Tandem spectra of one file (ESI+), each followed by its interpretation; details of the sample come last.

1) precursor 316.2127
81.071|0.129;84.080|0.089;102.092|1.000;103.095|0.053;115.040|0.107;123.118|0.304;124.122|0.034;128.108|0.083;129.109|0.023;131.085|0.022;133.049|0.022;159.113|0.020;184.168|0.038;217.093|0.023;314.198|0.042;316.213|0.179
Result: C16H30NO5+; most likely C16H29NO5 as [M+H]+. No structure assigned. Likely class: Fatty Acyls. Confidence 0.89. Eluted at 2.6 min.
Assigned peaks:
  81.071 = C6H9+
  84.080 = C5H10N+
  102.092 = C5H12NO+
  115.040 = C5H7O3+
  123.118 = C9H15+
  128.108 = C7H14NO+
  316.213 = precursor
Structure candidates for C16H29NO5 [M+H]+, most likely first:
  COC(=O)CCC(=O)OCCN1C(C)(C)CC(O)CC1(C)C (11%)
  CC1(C)CC(OC(=O)CCCC(=O)O)CC(C)(C)N1CCO (in silico) (3%)
  COC(=O)CCC(=O)OC1CC(C)(C)N(CCO)C(C)(C)C1 (in silico) (3%)
  something else (83%)

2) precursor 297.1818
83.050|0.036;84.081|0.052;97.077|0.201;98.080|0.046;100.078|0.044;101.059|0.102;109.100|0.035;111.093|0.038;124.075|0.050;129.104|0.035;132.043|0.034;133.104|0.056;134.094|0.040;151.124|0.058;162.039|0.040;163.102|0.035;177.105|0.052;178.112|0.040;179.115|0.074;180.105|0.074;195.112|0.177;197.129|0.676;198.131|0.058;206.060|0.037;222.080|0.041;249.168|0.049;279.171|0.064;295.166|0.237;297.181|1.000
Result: Composition C15H25N2O4+; not identified further. This scan alone may not settle the call. Confidence 0.97. Eluted at 2.6 min.
Assigned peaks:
  83.050 = C5H7O+
  84.081 = C5H10N+
  97.077 = C5H9N2+
  111.093 = C6H11N2+
  124.075 = C7H10NO+
  151.124 = C9H15N2+
  197.129 = C10H17N2O2+
  279.171 = C15H23N2O3+ loss of H2O
  297.181 = precursor

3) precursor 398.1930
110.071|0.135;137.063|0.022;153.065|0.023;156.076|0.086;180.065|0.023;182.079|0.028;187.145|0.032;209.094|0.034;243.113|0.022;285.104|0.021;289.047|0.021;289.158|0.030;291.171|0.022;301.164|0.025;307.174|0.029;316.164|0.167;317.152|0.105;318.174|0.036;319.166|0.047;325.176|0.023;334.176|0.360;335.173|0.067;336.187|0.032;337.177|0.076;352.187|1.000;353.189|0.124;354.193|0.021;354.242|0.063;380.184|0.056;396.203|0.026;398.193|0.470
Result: Tentative composition C18H28N3O7+. Confidence 0.64. Eluted at 2.7 min.
Assigned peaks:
  110.071 = C5H8N3+
  316.164 = C14H24N2O6+•
  317.152 = C17H21N2O4+ loss of CH7NO3
  319.166 = C17H23N2O4+ loss of CH5NO3
  334.176 = C17H24N3O4+ loss of CH2O2 + H2O
  337.177 = C17H25N2O5+ loss of CH3NO2
  352.187 = C17H26N3O5+ loss of CH2O2
  380.184 = C18H26N3O6+ loss of H2O
  398.193 = precursor

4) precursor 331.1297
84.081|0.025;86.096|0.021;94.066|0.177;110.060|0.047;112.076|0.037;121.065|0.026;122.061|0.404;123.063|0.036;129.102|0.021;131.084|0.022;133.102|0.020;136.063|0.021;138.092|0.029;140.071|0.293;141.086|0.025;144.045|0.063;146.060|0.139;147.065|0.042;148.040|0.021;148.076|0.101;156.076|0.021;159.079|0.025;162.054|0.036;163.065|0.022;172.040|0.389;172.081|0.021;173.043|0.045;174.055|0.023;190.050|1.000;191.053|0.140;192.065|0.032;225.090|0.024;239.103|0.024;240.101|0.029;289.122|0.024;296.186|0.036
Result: Tentative composition C17H19N2O5+. Confidence 0.51. Eluted at 2.7 min.
Assigned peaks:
  94.066 = C6H8N+
  110.060 = C6H8NO+
  122.061 = C7H8NO+
  140.071 = C7H10NO2+
  144.045 = C9H6NO+
  146.060 = C9H8NO+
  148.076 = C9H10NO+
  172.040 = C10H6NO2+
  190.050 = C10H8NO3+

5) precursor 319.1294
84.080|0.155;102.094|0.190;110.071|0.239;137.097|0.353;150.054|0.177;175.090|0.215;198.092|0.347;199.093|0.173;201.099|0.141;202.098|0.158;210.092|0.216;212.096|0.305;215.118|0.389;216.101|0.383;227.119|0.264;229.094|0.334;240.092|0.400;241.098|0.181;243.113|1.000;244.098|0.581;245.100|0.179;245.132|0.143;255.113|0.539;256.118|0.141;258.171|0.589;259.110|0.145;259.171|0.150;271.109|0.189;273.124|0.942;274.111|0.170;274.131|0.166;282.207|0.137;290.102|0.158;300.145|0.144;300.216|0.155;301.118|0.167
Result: Tentative composition C16H19N2O5+. Confidence 0.85. Eluted at 2.9 min.
Assigned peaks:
  84.080 = C5H10N+
  137.097 = C9H13O+
  198.092 = C13H12NO+
  210.092 = C14H12NO+
  215.118 = C13H15N2O+
  227.119 = C14H15N2O+ loss of C2H4O4
  229.094 = C10H15NO5+•
  243.113 = C14H15N2O2+ loss of C2H4O3
  244.098 = C14H14NO3+ loss of C2H5NO2
  259.110 = C14H15N2O3+ loss of C2H4O2
  271.109 = C15H15N2O3+ loss of CH4O2
  273.124 = C15H17N2O3+ loss of CH2O2
  290.102 = C15H16NO5+ loss of CH3N
  301.118 = C16H17N2O4+ loss of H2O

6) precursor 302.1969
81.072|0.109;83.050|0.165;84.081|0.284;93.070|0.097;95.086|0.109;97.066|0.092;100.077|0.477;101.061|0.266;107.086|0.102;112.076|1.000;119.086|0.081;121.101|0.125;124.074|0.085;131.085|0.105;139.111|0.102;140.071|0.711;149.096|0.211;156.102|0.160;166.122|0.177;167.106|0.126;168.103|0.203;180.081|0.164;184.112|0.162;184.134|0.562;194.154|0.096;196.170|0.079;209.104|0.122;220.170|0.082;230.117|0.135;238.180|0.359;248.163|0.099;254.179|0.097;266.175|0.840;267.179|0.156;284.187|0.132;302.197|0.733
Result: C15H28NO5+; most likely C15H27NO5 as [M+H]+. No structure assigned. Confidence 0.79. Eluted at 3.0 min.
Assigned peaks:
  83.050 = C5H7O+
  84.081 = C5H10N+
  93.070 = C7H9+
  95.086 = C7H11+
  100.077 = C5H10NO+
  101.061 = C5H9O2+
  107.086 = C8H11+
  112.076 = C6H10NO+
  119.086 = C9H11+
  121.101 = C9H13+
  131.085 = C10H11+
  139.111 = C9H15O+
  140.071 = C7H10NO2+
  149.096 = C10H13O+
  156.102 = C8H14NO2+
  168.103 = C9H14NO2+
  184.112 = C13H14N+
  184.134 = C10H18NO2+
  194.154 = C12H20NO+
  196.170 = C12H22NO+
  220.170 = C14H22NO+ loss of CH6O4
  266.175 = C15H24NO3+ loss of 2 H2O
  284.187 = C15H26NO4+ loss of H2O
  302.197 = precursor

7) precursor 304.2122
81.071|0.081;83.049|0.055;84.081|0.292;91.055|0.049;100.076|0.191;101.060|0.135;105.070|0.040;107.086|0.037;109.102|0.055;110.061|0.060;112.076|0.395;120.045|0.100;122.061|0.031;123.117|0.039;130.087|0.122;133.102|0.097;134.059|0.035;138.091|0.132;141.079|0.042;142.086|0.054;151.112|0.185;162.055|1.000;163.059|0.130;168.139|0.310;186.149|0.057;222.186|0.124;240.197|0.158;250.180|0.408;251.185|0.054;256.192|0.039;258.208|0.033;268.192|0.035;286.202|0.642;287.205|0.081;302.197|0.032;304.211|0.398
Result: C15H30NO5+; most likely C15H29NO5 as [M+H]+. No structure assigned. Likely class: Fatty Acyls. Confidence 0.98. Eluted at 3.1 min.
Assigned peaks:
  81.071 = C6H9+
  83.049 = C5H7O+
  84.081 = C5H10N+
  91.055 = C7H7+
  100.076 = C5H10NO+
  101.060 = C5H9O2+
  105.070 = C8H9+
  109.102 = C8H13+
  110.061 = C6H8NO+
  112.076 = C6H10NO+
  120.045 = C7H6NO+
  130.087 = C6H12NO2+
  133.102 = C10H13+
  138.091 = C8H12NO+
  151.112 = C10H15O+
  168.139 = C10H18NO+
  186.149 = C10H20NO2+
  222.186 = C14H24NO+ loss of CH6O4
  240.197 = C14H26NO2+ loss of CH2O2 + H2O
  250.180 = C15H24NO2+ loss of 3 H2O
  286.202 = C15H28NO4+ loss of H2O
  304.211 = precursor
Structure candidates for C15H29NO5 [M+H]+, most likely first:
  O=C(O)CCCCCCCC(O)CNCCCCC(=O)O (in silico) (11%)
  something else (89%)

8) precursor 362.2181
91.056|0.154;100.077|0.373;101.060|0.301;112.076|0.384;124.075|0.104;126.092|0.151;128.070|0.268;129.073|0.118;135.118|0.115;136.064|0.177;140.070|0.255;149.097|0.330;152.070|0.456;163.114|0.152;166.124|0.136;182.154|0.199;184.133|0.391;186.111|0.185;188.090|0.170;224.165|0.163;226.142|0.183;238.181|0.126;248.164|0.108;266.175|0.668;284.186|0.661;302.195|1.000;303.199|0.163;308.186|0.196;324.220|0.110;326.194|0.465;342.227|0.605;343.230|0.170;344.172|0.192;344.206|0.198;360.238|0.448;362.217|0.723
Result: Composition C17H32NO7+; not identified further. This scan alone may not settle the call. Eluted at 3.1 min.

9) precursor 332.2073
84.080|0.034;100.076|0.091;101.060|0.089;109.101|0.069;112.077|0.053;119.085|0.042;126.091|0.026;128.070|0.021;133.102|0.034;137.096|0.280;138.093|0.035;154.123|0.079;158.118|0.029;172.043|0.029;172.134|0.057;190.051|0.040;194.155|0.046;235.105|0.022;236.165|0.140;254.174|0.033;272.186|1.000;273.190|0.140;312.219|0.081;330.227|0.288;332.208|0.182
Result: C16H30NO6+; most likely C16H29NO6 as [M+H]+. No structure assigned. This scan alone may not settle the call. Confidence 0.73. Eluted at 3.1 min.
Assigned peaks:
  100.076 = C5H10NO+
  101.060 = C5H9O2+
  109.101 = C8H13+
  119.085 = C9H11+
  137.096 = C9H13O+
  154.123 = C9H16NO+
  172.134 = C9H18NO2+
  194.155 = C12H20NO+
  236.165 = C14H22NO2+ loss of C2H8O4
  272.186 = C14H26NO4+ loss of C2H4O2
  332.208 = precursor

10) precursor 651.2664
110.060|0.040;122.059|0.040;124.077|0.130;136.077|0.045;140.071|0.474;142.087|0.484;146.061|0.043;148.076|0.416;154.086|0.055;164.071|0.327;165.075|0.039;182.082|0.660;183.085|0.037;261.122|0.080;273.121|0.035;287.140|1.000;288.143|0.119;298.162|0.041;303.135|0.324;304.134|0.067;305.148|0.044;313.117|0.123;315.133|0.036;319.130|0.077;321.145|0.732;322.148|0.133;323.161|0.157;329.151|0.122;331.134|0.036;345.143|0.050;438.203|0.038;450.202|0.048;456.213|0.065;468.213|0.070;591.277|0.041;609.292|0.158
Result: Small ions: 142.087 C7H12NO2+, 140.071 C7H10NO2+, 124.077 C7H10NO+. No formula scored well. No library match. Eluted at 3.1 min.

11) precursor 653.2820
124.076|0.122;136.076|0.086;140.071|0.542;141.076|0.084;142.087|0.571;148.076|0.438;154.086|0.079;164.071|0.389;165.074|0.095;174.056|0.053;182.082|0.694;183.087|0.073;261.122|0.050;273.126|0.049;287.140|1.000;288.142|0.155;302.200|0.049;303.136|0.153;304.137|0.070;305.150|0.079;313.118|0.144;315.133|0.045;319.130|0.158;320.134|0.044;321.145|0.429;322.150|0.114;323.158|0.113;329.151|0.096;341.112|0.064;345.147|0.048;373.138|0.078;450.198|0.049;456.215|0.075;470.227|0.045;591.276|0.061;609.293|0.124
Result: Tentative composition C33H41N4O10+. Confidence 0.52. Eluted at 3.2 min.
Assigned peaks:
  124.076 = C7H10NO+
  136.076 = C8H10NO+
  140.071 = C7H10NO2+
  142.087 = C7H12NO2+
  148.076 = C9H10NO+
  154.086 = C8H12NO2+
  164.071 = C9H10NO2+
  174.056 = C10H8NO2+
  182.082 = C9H12NO3+
  287.140 = C16H19N2O3+
  303.136 = C16H19N2O4+
  305.150 = C16H21N2O4+
  313.118 = C14H19NO7+•
  319.130 = C16H19N2O5+
  321.145 = C16H21N2O5+
  323.158 = C11H23N4O7+
  329.151 = C18H21N2O4+
  345.147 = C18H21N2O5+
  456.215 = C24H30N3O6+
  470.227 = C32H28N3O+
  609.293 = C32H41N4O8+ loss of CO2

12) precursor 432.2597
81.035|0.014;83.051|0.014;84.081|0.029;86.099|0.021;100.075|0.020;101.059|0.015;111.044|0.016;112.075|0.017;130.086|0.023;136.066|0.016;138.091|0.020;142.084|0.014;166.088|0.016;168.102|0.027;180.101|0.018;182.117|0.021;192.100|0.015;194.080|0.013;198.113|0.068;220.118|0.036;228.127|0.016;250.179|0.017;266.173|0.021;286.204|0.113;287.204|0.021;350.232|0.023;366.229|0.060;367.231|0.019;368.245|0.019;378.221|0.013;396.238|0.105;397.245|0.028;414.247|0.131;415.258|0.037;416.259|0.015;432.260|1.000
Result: Losses from the precursor: 2 H2O to 396.238, CH2O2 + H2O to 368.245. Small ions: 84.081 C5H10N+. Often a marker: 84.081 (lysine or pipecolate immonium); isomers are possible. No formula scored well. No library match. Eluted at 3.2 min.

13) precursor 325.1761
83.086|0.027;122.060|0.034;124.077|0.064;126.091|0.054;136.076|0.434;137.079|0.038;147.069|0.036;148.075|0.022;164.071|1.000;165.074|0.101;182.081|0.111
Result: C16H25N2O5+; most likely C16H24N2O5 as [M+H]+. No structure assigned. This scan alone may not settle the call. Confidence 0.71. Eluted at 3.2 min.
Assigned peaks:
  124.077 = C7H10NO+
  126.091 = C7H12NO+
  136.076 = C8H10NO+
  164.071 = C9H10NO2+
  182.081 = C9H12NO3+

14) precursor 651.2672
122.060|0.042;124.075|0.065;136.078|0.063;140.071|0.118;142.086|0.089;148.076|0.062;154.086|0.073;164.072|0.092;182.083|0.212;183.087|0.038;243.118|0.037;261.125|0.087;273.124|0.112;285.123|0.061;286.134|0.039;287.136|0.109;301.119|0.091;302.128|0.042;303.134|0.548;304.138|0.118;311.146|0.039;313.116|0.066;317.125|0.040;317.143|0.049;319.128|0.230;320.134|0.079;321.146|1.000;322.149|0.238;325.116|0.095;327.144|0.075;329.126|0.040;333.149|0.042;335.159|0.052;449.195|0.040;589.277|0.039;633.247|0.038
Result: Tentative composition C33H39N4O10+. Confidence 0.64. Eluted at 3.2 min.
Assigned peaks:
  122.060 = C7H8NO+
  140.071 = C7H10NO2+
  142.086 = C7H12NO2+
  148.076 = C9H10NO+
  154.086 = C8H12NO2+
  261.125 = C14H17N2O3+
  273.124 = C15H17N2O3+
  287.136 = C11H19N4O5+
  301.119 = C16H17N2O4+
  303.134 = C16H19N2O4+
  319.128 = C13H21NO8+•
  321.146 = C16H21N2O5+
  325.116 = C13H17N4O6+
  327.144 = C16H23O7+
  333.149 = C22H21O3+

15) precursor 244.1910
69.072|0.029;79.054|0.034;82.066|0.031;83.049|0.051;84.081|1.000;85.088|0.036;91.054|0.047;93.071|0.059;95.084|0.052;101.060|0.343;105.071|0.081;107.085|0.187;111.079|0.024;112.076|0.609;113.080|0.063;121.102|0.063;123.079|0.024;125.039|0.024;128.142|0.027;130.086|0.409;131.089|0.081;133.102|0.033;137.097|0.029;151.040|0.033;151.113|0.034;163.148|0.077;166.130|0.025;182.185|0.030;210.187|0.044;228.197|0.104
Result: C13H26NO3+; most likely C13H25NO3 as [M+H]+. No structure assigned. Confidence 0.83. Eluted at 3.2 min.
Assigned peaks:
  83.049 = C5H7O+
  84.081 = C5H10N+
  91.054 = C7H7+
  93.071 = C7H9+
  101.060 = C5H9O2+
  105.071 = C8H9+
  107.085 = C8H11+
  112.076 = C6H10NO+
  121.102 = C9H13+
  130.086 = C6H12NO2+

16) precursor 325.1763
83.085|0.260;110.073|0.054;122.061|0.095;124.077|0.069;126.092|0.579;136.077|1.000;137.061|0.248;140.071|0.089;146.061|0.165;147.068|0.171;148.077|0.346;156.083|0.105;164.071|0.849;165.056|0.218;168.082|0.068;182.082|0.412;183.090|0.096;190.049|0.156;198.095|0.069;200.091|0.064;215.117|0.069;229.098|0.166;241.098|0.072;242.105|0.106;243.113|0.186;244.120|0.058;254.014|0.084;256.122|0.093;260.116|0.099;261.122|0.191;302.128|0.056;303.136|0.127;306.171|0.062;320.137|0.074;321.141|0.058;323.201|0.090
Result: Tentative composition C16H25N2O5+. This scan alone may not settle the call. Confidence 0.68. Eluted at 3.3 min.
Assigned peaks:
  83.085 = C6H11+
  122.061 = C7H8NO+
  124.077 = C7H10NO+
  126.092 = C7H12NO+
  136.077 = C8H10NO+
  137.061 = C8H9O2+
  140.071 = C7H10NO2+
  146.061 = C9H8NO+
  147.068 = C9H9NO+•
  148.077 = C9H10NO+
  164.071 = C9H10NO2+
  165.056 = C9H9O3+
  168.082 = C12H10N+
  182.082 = C9H12NO3+
  229.098 = C13H13N2O2+ loss of C3H12O3
  241.098 = C14H13N2O2+ loss of C2H12O3
  242.105 = C14H14N2O2+•
  243.113 = C14H15N2O2+ loss of C2H10O3

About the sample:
Organism: Ceratotherium simum simum
Instrument: maXis
Preparation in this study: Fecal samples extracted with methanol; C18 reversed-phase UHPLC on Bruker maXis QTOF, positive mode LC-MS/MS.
Material: feces
Method: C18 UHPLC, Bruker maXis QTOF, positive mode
Extract: methanol
Study: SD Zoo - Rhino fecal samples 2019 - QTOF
